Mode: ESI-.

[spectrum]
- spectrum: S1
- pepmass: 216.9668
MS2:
59.0138(3)
73.0117(11) <C3H5S->
79.9574(100)
80.9652(5) <HO3S->
89.0067(4) <C3H5OS->
152.9686(47) <C3H5O3S2- (CH4OS lost)>
216.9668(4) <precursor>
Interpretation: Best ion formula, uncertain: C4H9O4S3-. (p = 0.83). Energy setting: 27.5.

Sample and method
Source given for the study: Allium macrostemon
Mass spectrometer: Q Exactive
Study: Reference metabolome of Allium macrostemon, several tissues, redundant spectra removed
